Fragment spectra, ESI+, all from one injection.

{"spectrum_id": "S1", "pepmass": 453.1389, "charge": "1+", "mz_array": [85.029,97.030,123.044,124.048,127.041,139.039,140.044,140.070,145.050,147.046,151.040,165.055,166.059,207.066,223.097,273.078,291.086,292.093], "intensity_array": [0.125,0.032,0.523,0.029,0.018,1.000,0.076,0.087,0.022,0.117,0.023,0.194,0.019,0.019,0.019,0.024,0.186,0.043], "assignment": ["C4H5O2+","","C7H7O2+","","","C7H7O3+","","","","","","C9H9O3+","","","","","C15H15O6+ loss of C6H10O5",""]}
Interpretation: Tentatively Catechin 7-O-glucopyranoside, OCC1OC(Oc2cc(O)c3c(c2)OC(c2ccc(O)c(O)c2)C(O)C3)C(O)C(O)C1O or a related isomer (C21H24O11, [M+H]+). Class: Flavonoids. RT = 86 s.
Possible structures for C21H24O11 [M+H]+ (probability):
  Catechin 7-O-glucopyranoside, OCC1OC(Oc2cc(O)c3c(c2)OC(c2ccc(O)c(O)c2)C(O)C3)C(O)C(O)C1O: 50%
  Catechin-5-O-glucoside, OCC1OC(Oc2cc(O)cc3c2CC(O)C(c2ccc(O)c(O)c2)O3)C(O)C(O)C1O: 17%
  Catechin 4'-O-glucopyranoside, OCC1OC(Oc2ccc(C3Oc4cc(O)cc(O)c4CC3O)cc2O)C(O)C(O)C1O: 7%
  Catechin 3'-glucoside, OCC1OC(Oc2cc(C3Oc4cc(O)cc(O)c4CC3O)ccc2O)C(O)C(O)C1O: 5%
  something else: 21%

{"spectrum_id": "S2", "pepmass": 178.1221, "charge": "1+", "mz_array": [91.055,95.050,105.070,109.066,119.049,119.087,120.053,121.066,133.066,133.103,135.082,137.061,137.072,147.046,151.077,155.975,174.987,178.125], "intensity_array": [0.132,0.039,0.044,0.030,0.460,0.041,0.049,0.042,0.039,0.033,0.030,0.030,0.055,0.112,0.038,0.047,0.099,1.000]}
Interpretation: Precursor loses C3H9N to 119.049. Fragments with one fitting formula: 105.070 C8H9+, 91.055 C7H7+. No formula scored well. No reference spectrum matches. RT = 87 s

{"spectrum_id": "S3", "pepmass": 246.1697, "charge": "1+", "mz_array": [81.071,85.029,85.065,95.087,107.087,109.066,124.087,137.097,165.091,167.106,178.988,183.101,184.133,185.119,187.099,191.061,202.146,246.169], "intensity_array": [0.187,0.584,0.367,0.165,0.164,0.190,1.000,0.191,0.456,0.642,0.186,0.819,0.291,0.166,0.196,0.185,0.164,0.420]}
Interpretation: Ion formula probably C12H24NO4+. RT = 87 s

{"spectrum_id": "S4", "pepmass": 406.1496, "charge": "1+", "mz_array": [86.061,87.045,104.071,123.046,139.041,147.046,151.039,152.043,165.056,181.051,193.051,276.149,285.078,303.054,303.086,304.089,345.165,347.167], "intensity_array": [0.025,0.055,0.253,0.141,0.102,0.064,0.533,0.038,0.031,0.063,0.034,0.026,0.034,0.048,1.000,0.229,0.032,0.114], "assignment": ["","","C4H10NO2+","","","","C8H7O3+","","","","","","","","C16H15O6+ loss of C4H9NO2","","",""]}
Interpretation: Likely formula C20H23NO8 ([M+H]+, ion C20H24NO8+). A better scan would help confirm this. RT = 87 s

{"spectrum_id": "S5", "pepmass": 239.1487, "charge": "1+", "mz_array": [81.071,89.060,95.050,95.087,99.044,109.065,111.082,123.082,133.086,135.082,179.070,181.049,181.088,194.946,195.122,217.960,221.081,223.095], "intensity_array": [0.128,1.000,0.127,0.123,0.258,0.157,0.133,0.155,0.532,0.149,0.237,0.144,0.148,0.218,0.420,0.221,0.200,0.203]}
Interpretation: Ion formula probably C10H23O6+. RT = 87 s

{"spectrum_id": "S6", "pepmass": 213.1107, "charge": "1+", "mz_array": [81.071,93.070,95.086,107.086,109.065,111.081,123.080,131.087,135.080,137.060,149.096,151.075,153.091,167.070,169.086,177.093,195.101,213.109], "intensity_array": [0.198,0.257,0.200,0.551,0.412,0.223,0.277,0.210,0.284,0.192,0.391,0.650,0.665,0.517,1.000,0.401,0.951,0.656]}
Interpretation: Precursor loses H2O to 195.101, C2H6O to 167.070, C2H4O2 to 153.091, CH2O2 + H2O to 149.096. Fragments with one fitting formula: 111.081 C7H11O+, 109.065 C7H9O+, 107.086 C8H11+, 95.086 C7H11+, 93.070 C7H9+. No formula scored well. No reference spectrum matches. RT = 88 s

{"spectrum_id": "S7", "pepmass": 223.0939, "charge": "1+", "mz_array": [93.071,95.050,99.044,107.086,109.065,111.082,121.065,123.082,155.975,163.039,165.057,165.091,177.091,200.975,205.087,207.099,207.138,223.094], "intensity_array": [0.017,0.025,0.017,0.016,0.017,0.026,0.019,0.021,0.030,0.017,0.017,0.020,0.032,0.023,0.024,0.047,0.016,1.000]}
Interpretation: Ion formula C10H16NaO4+; adduct and structure open. A better scan would help confirm this. RT = 89 s

{"spectrum_id": "S8", "pepmass": 328.2326, "charge": "1+", "mz_array": [87.044,89.060,90.063,103.039,107.070,133.086,134.089,177.112,178.115,195.123,221.138,239.149,283.175,284.178,285.180,328.232], "intensity_array": [0.012,0.784,0.040,0.011,0.011,0.646,0.046,0.229,0.027,0.049,0.016,0.042,1.000,0.179,0.018,0.093], "assignment": ["","C4H9O2+","","","","","","C8H17O4+ loss of C6H17NO3","","C8H19O5+ loss of C6H15NO2","","C10H23O6+ loss of C4H11NO","C12H27O7+ loss of C2H7N","","","precursor"]}
Interpretation: [M+NH4]+ of C14H30O7; best candidate, uncertain: CCOCCOCCOCCOCCOCCOCCO. Class: Organooxygen compounds. RT = 89 s.
Possible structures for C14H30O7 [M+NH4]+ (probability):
  CCOCCOCCOCCOCCOCCOCCO: 62%
  something else: 38%

{"spectrum_id": "S9", "pepmass": 342.2117, "charge": "1+", "mz_array": [81.035,87.045,89.060,103.039,131.070,133.086,140.068,155.070,163.075,175.096,177.114,181.049,182.053,263.149,279.144,283.176,297.154,325.092], "intensity_array": [0.068,0.272,0.296,0.287,0.081,0.204,0.124,0.074,0.083,0.151,0.094,1.000,0.072,0.065,0.064,0.090,0.307,0.114], "assignment": ["","C4H7O2+","C4H9O2+","C4H7O3+","C6H11O3+","","","C8H11O3+ loss of C6H21NO5","C10H11O2+ loss of C4H21NO6","C8H15O4+ loss of C6H17NO4","","C9H9O4+ loss of C5H23NO4","","C12H23O6+ loss of C2H9NO2","C12H23O7+ loss of C2H9NO","C12H27O7+ loss of C2H5NO","C12H25O8+ loss of C2H7N",""]}
Interpretation: Ion formula probably C14H32NO8+. RT = 89 s

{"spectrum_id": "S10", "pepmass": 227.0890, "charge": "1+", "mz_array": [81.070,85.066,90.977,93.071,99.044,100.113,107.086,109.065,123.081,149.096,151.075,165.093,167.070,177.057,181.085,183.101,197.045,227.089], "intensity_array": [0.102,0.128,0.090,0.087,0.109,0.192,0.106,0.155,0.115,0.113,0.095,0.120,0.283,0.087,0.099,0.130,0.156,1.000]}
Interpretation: Fragments with one fitting formula: 99.044 C5H7O2+, 81.070 C6H9+. No formula scored well. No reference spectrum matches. RT = 90 s

{"spectrum_id": "S11", "pepmass": 406.1487, "charge": "1+", "mz_array": [87.045,104.071,123.044,139.039,147.046,151.039,152.044,153.056,163.041,165.057,181.052,193.052,285.080,303.053,303.086,304.089,347.167,348.172], "intensity_array": [0.054,0.290,0.136,0.091,0.055,0.462,0.036,0.031,0.038,0.060,0.060,0.038,0.040,0.052,1.000,0.220,0.539,0.053], "assignment": ["","C4H10NO2+","C7H7O2+","C7H7O3+","","C8H7O3+","","","","","","","","","C16H15O6+ loss of C4H9NO2","","",""]}
Interpretation: Likely formula C20H23NO8 ([M+H]+, ion C20H24NO8+). RT = 93 s.
Possible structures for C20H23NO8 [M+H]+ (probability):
  O=C(O)CCCNCc1c(O)cc(O)c2c1OC(c1ccc(O)c(O)c1)C(O)C2 (in silico): 14%
  something else: 86%

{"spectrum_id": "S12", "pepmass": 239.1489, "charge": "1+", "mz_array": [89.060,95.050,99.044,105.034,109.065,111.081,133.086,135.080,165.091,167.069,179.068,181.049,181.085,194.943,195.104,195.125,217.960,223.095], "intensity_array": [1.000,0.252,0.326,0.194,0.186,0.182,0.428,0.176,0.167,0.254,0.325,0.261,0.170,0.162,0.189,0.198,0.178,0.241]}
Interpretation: Tentatively pentaethylene glycol, OCCOCCOCCOCCOCCO or a related isomer (C10H22O6, [M+H]+). RT = 95 s

{"spectrum_id": "S13", "pepmass": 328.2325, "charge": "1+", "mz_array": [87.044,89.060,90.063,107.071,133.086,134.089,151.097,177.112,178.115,195.123,221.138,239.148,283.175,284.178,285.180,328.232], "intensity_array": [0.013,0.736,0.038,0.010,0.578,0.044,0.014,0.237,0.024,0.043,0.016,0.040,1.000,0.166,0.024,0.083], "assignment": ["","C4H9O2+","","","","","","C8H17O4+ loss of C6H17NO3","","C8H19O5+ loss of C6H15NO2","","C10H23O6+ loss of C4H11NO","C12H27O7+ loss of C2H7N","","","precursor"]}
Interpretation: [M+NH4]+ of C14H30O7; best candidate, uncertain: CCOCCOCCOCCOCCOCCOCCO. Class: Organooxygen compounds. RT = 95 s.
Possible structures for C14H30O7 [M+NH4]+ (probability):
  CCOCCOCCOCCOCCOCCOCCO: 62%
  something else: 38%

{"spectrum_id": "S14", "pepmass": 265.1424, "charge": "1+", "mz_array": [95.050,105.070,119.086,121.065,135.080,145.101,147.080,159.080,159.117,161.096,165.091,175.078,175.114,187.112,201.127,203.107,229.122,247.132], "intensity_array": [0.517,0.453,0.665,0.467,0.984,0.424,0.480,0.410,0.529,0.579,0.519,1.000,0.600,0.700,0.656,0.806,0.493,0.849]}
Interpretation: Precursor loses H2O to 247.132, 2 H2O to 229.122, CH2O2 + H2O to 201.127, C6H10O4 to 119.086. Fragments with one fitting formula: 159.117 C12H15+, 145.101 C11H13+, 121.065 C8H9O+, 119.086 C9H11+, 105.070 C8H9+, 95.050 C6H7O+. No formula scored well. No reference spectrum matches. RT = 95 s

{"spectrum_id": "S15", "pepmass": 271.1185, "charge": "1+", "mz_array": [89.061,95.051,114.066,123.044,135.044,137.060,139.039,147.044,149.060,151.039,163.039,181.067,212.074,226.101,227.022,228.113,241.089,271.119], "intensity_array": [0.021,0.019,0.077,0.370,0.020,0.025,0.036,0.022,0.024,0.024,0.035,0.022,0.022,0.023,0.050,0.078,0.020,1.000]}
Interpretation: Precursor loses HNCO to 228.113. Fragments with one fitting formula: 139.039 C7H7O3+, 123.044 C7H7O2+. Ranked ion formulas (unconfirmed): C14H15N4O2+ 0.41; C13H19O6+ 0.22. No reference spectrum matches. RT = 98 s

{"spectrum_id": "S16", "pepmass": 335.1670, "charge": "1+", "mz_array": [137.060,139.039,303.141,304.144,305.147,335.167], "intensity_array": [0.013,0.013,1.000,0.157,0.023,0.471], "assignment": ["","","C12H24NaO7+ loss of CH4O","","","precursor"]}
Interpretation: Ion formula probably C13H28NaO8+. Another ion of the same compound would help confirm this. RT = 100 s

{"spectrum_id": "S17", "pepmass": 342.2121, "charge": "1+", "mz_array": [85.030,87.045,89.060,97.030,103.039,127.039,131.070,133.086,140.047,147.046,163.075,175.097,181.049,182.053,211.075,285.112,297.154,325.092], "intensity_array": [0.057,0.239,0.272,0.077,0.221,0.068,0.095,0.173,0.060,0.059,0.074,0.119,1.000,0.076,0.198,0.086,0.244,0.058], "assignment": ["","C4H7O2+","C4H9O2+","","C4H7O3+","C6H7O3+","C6H11O3+","","","","C10H11O2+ loss of C4H21NO6","C8H15O4+ loss of C6H17NO4","C9H9O4+ loss of C5H23NO4","","","","C12H25O8+ loss of C2H7N",""]}
Interpretation: Ion formula probably C14H32NO8+. RT = 102 s

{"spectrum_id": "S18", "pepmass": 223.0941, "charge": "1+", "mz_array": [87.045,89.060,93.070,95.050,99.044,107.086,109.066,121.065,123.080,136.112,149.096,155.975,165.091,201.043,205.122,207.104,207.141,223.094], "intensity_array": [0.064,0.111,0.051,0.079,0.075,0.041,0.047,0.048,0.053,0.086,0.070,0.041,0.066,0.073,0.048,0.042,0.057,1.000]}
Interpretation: Ion formula probably C10H16NaO4+. RT = 102 s

{"spectrum_id": "S19", "pepmass": 283.1509, "charge": "1+", "mz_array": [87.045,89.060,90.064,99.045,111.081,133.086,148.078,161.062,177.112,221.060,223.106,225.094,225.113,239.149,247.133,253.085,265.142,283.151], "intensity_array": [0.014,0.335,0.015,0.016,0.014,0.189,0.015,0.018,0.031,0.016,0.038,0.047,0.042,0.119,0.020,0.106,0.045,1.000], "assignment": ["C4H7O2+ loss of C9H17NaO3","C4H9O2+ loss of C9H15NaO3","","C5H7O2+ loss of C8H17NaO3","C7H11O+ loss of C6H13NaO4","","","","C8H17O4+ loss of C5H7NaO","","","","","","","","C13H22NaO4+ loss of H2O","precursor"]}
Interpretation: Ion formula probably C13H24NaO5+. A better scan would help confirm this. RT = 103 s

{"spectrum_id": "S20", "pepmass": 241.1411, "charge": "1+", "mz_array": [81.070,95.050,99.044,102.092,107.086,109.065,123.081,125.096,135.082,149.098,177.094,181.050,181.084,182.087,195.104,207.138,223.095,241.141], "intensity_array": [0.025,0.050,0.052,0.028,0.024,0.062,0.043,0.026,0.031,0.028,0.027,0.030,0.254,0.031,0.025,0.029,0.024,1.000], "assignment": ["C6H9+ loss of C5H13NaO4","C6H7O+ loss of C5H15NaO3","C5H7O2+ loss of C6H15NaO2","","C8H11+ loss of C3H11NaO4","C7H9O+ loss of C4H13NaO3","C8H11O+ loss of C3H11NaO3","C8H13O+ loss of C3H9NaO3","","","","","C8H14NaO3+ loss of C3H8O","","","","","precursor"]}
Interpretation: Ion formula probably C11H22NaO4+. RT = 104 s

{"spectrum_id": "S21", "pepmass": 316.2122, "charge": "1+", "mz_array": [81.070,85.040,87.045,102.092,103.095,115.039,116.071,123.117,159.076,170.057,185.080,194.057,197.081,200.103,209.081,263.091,300.191,316.211], "intensity_array": [0.056,0.065,0.059,1.000,0.059,0.061,0.158,0.237,0.066,0.067,0.083,0.187,0.173,0.281,0.132,0.143,0.056,0.538], "assignment": ["C6H9+","","C4H7O2+","C5H12NO+","","C5H7O3+","C5H10NO2+","C9H15+ loss of C7H15NO5","","","C9H13O4+ loss of C7H17NO","","","","","","","precursor"]}
Interpretation: Likely formula C16H29NO5 ([M+H]+, ion C16H30NO5+). RT = 104 s.
Possible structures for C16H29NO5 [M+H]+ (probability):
  COC(=O)CCC(=O)OCCN1C(C)(C)CC(O)CC1(C)C: 13%
  something else: 87%

{"spectrum_id": "S22", "pepmass": 209.0804, "charge": "1+", "mz_array": [93.070,95.050,99.044,109.065,135.080,149.060,151.075,151.112,153.091,166.062,169.122,178.062,179.034,179.066,181.086,194.057,195.061,209.080], "intensity_array": [0.058,0.127,0.357,0.124,0.088,0.059,0.094,0.055,0.063,0.192,0.107,0.513,0.201,0.070,0.165,1.000,0.144,0.371], "assignment": ["C7H9+ loss of C4H4O4","C6H7O+ loss of C5H6O3","C5H7O2+ loss of C6H6O2","C7H9O+ loss of C4H4O3","C9H11O+ loss of C2H2O3","C9H9O2+ loss of C2H4O2","C9H11O2+ loss of C2H2O2","","C9H13O2+ loss of C2O2","C9H10O3+•","","C10H10O3+•","C9H7O4+ loss of C2H6","","C10H13O3+ loss of CO","C10H10O4+•","","precursor"]}
Interpretation: Likely formula C11H12O4 ([M+H]+, ion C11H13O4+). RT = 108 s.
Possible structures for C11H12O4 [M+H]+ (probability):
  4,6,7-trimethoxy-1-benzofuran, COc1cc(OC)c2ccoc2c1OC: 21%
  4,5,7-trimethoxy-2-benzofuran, COc1cc(OC)c2cocc2c1OC: 4%
  4,5,6-trimethoxy-1-benzofuran, COc1cc2occc2c(OC)c1OC: 4%
  something else: 71%

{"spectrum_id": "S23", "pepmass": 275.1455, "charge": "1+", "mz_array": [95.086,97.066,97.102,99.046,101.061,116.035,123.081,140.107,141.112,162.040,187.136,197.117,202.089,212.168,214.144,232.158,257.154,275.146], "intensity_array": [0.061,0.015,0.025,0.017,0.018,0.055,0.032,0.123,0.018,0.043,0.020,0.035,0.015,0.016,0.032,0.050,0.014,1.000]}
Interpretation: Ion formula C11H24NaO6+; adduct and structure open. Another ion of the same compound would help confirm this. RT = 108 s

{"spectrum_id": "S24", "pepmass": 299.1128, "charge": "1+", "mz_array": [89.060,178.062,182.057,185.081,192.078,194.057,195.061,197.081,208.072,209.081,220.073,223.096,235.096,236.071,251.091,259.065,263.091,268.070], "intensity_array": [0.136,0.109,0.106,0.177,0.282,1.000,0.147,0.241,0.131,0.464,0.137,0.193,0.204,0.153,0.399,0.129,0.166,0.128], "assignment": ["C4H9O2+","C10H10O3+•","C9H10O4+•","C9H13O4+ loss of C5H6O3","C11H12O3+•","C10H10O4+•","","C10H13O4+ loss of C4H6O3","C11H12O4+•","C11H13O4+ loss of C3H6O3","C12H12O4+•","C12H15O4+ loss of C2H4O3","C13H15O4+ loss of CH2O2 + H2O","","C13H15O5+ loss of CH4O2","","C14H15O5+ loss of 2 H2O",""]}
Interpretation: Likely formula C14H18O7 ([M+H]+, ion C14H19O7+). RT = 111 s

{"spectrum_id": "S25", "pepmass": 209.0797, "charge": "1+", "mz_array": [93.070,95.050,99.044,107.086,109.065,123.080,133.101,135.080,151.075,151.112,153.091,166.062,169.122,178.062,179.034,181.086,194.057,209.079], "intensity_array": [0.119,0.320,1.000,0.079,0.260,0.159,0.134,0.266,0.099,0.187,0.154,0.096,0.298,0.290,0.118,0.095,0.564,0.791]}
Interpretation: Precursor loses C2H2O3 to 135.080, C3H2O3 to 123.080. Ranked ion formulas (unconfirmed): C11H13O4+ 0.61. If C11H13O4+: fragment formulas: 181.086 C10H13O3+, 179.034 C9H7O4+, 153.091 C9H13O2+, 151.075 C9H11O2+, 135.080 C9H11O+, 123.080 C8H11O+, 109.065 C7H9O+, 107.086 C8H11+, 99.044 C5H7O2+, 95.050 C6H7O+, 93.070 C7H9+. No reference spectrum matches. RT = 114 s

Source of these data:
Listed for the study as a whole: Homo sapiens, environmental samples
Mass spectrometer: Orbitrap (Q-Exactive)
Preparation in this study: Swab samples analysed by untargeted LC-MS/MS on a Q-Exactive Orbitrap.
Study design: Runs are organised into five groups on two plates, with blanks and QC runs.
Run details: material: swab
MassIVE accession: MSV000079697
